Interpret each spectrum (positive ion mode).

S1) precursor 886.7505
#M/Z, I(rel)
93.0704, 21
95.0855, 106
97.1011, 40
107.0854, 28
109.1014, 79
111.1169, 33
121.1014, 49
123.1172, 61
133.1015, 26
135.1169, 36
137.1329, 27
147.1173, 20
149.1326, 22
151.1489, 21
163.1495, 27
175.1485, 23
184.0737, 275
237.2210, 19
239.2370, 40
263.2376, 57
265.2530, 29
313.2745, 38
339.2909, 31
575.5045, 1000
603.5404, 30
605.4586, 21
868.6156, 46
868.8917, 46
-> Ion C55H100NO7+, likely [M+NH4]+ of C55H96O7; structure open. Observed at 1580 s.

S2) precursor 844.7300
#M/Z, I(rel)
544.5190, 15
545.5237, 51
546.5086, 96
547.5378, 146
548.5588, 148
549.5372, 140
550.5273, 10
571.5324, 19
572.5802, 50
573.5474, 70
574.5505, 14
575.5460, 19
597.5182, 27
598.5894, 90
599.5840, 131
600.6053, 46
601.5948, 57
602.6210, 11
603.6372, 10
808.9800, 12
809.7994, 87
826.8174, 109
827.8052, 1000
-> Ion formula C53H96NO6+; adduct and structure open. The selected precursor is its M+2 isotope peak. Observed at 1583 s.

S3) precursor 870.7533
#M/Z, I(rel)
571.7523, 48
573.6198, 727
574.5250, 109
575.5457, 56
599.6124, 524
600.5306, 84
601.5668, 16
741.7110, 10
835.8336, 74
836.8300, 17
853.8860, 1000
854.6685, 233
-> Ion formula C55H100NO6+; adduct and structure open. A better scan would help confirm this. Observed at 1607 s.

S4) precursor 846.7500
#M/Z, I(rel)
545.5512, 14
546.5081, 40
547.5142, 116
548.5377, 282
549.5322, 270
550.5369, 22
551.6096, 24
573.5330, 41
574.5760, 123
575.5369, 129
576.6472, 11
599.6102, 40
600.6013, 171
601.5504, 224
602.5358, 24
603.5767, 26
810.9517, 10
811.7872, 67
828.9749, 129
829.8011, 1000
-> Best ion formula, uncertain: C53H100NO6+. A better scan would help confirm this. Observed at 1607 s.

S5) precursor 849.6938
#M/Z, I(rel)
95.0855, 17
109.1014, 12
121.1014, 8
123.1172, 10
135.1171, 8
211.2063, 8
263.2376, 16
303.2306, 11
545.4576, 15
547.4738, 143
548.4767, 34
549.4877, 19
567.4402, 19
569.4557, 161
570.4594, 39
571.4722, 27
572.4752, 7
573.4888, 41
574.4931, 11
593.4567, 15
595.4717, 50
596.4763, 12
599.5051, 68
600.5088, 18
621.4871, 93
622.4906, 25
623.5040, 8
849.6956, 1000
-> Best ion formula, uncertain: C53H94NaO6+. Observed at 1609 s.

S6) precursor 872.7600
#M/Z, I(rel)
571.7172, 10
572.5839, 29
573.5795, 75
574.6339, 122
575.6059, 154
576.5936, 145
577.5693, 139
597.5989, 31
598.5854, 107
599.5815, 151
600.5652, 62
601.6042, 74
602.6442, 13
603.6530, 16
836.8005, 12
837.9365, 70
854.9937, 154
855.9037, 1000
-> Ion formula C55H100NO6+; adduct and structure open. The selected precursor is its M+2 isotope peak. Observed at 1617 s.

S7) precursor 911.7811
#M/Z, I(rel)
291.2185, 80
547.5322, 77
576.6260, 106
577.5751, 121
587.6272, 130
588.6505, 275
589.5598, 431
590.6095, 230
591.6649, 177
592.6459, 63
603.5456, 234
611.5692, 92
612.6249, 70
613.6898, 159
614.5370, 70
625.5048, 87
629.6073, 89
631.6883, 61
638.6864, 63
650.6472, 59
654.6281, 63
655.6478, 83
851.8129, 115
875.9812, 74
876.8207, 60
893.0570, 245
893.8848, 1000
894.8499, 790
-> Best ion formula, uncertain: C57H103N2O6+. This ion alone may not settle the call. Observed at 1618 s.

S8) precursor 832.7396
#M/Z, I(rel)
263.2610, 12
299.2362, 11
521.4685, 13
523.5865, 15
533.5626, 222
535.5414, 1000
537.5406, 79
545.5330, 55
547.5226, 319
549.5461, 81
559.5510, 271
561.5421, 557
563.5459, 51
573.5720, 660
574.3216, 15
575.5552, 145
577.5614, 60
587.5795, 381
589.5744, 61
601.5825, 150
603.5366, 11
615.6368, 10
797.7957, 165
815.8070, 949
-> Best ion formula, uncertain: C52H98NO6+. Observed at 1620 s.

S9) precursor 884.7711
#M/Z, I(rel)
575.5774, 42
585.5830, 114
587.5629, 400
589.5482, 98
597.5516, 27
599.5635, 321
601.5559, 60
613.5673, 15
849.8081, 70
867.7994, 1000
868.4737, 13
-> Best ion formula, uncertain: C56H102NO6+. Much of the strong signal is not assigned to this ion. Observed at 1626 s.

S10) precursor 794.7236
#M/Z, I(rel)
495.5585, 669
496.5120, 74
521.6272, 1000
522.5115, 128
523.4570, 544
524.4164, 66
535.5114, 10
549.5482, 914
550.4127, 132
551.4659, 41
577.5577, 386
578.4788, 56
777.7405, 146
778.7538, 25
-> Best ion formula, uncertain: C49H96NO6+. Observed at 1629 s.

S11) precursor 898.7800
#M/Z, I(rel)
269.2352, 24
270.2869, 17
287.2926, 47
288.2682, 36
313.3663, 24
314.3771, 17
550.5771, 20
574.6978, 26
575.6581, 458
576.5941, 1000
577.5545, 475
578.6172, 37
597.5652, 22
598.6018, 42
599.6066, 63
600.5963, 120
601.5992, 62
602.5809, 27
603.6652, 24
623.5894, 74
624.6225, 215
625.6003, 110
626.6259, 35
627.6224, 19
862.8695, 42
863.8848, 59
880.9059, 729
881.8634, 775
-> Best ion formula, uncertain: C57H102NO6+. The selected precursor is its M+2 isotope peak. Observed at 1631 s.

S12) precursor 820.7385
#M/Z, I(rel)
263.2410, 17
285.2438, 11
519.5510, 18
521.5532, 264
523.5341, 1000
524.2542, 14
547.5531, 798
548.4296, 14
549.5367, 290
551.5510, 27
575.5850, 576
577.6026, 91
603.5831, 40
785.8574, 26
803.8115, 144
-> Ion formula C51H98NO6+; adduct and structure open. A better scan would help confirm this. Observed at 1638 s.

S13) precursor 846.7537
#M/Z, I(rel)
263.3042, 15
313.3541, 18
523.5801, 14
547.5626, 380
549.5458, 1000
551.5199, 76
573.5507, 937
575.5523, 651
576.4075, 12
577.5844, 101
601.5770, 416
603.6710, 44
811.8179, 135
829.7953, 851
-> Best ion formula, uncertain: C53H100NO6+. Observed at 1640 s.

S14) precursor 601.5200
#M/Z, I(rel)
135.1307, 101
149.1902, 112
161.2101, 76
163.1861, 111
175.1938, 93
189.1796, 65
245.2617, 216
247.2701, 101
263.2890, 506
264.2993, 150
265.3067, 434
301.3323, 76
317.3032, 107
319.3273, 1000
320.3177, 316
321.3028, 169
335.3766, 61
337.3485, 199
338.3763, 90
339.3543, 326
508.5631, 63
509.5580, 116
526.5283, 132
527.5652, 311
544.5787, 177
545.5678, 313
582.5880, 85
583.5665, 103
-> Best ion formula, uncertain: C39H69O4+. A better scan would help confirm this. Observed at 1642 s.

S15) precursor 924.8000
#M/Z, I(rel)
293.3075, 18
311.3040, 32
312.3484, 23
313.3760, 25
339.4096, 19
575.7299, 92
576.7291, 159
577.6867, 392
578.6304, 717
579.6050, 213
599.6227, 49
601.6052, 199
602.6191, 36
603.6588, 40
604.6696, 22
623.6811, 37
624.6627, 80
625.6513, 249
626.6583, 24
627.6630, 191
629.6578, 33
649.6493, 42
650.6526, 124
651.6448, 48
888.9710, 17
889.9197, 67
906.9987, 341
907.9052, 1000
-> Best ion formula, uncertain: C59H106NO6+. Observed at 1645 s.

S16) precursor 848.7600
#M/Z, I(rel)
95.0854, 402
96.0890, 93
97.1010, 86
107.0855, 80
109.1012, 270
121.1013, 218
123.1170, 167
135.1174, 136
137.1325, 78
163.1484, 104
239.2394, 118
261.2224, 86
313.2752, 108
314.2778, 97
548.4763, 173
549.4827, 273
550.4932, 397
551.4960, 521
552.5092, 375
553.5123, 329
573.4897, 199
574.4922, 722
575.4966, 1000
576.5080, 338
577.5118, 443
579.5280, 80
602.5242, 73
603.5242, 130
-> Ion formula C53H100NO6+; adduct and structure open. The selected precursor is its M+2 isotope peak. Observed at 1645 s.

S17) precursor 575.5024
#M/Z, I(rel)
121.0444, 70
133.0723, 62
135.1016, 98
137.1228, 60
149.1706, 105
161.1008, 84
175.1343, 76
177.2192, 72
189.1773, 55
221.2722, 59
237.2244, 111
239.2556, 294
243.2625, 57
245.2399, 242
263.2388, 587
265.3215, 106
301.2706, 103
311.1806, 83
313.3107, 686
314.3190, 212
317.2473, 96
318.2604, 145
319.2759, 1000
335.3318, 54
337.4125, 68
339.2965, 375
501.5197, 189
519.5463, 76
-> Best ion formula, uncertain: C37H67O4+. A better scan would help confirm this. Observed at 1647 s.

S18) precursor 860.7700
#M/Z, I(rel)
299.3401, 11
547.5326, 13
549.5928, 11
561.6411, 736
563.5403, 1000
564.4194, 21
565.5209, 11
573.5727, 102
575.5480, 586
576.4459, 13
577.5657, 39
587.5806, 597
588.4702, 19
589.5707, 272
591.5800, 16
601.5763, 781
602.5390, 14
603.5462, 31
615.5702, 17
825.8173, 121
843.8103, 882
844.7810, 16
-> Best ion formula, uncertain: C54H102NO6+. Observed at 1649 s.

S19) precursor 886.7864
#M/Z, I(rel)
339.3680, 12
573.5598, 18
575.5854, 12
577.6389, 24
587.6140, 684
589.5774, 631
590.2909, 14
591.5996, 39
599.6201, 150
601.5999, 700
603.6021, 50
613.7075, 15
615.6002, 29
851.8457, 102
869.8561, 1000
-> Ion formula C56H104NO6+; adduct and structure open. A better scan would help confirm this. Observed at 1651 s.

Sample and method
Acquired on: LTQ Velos ETD
Study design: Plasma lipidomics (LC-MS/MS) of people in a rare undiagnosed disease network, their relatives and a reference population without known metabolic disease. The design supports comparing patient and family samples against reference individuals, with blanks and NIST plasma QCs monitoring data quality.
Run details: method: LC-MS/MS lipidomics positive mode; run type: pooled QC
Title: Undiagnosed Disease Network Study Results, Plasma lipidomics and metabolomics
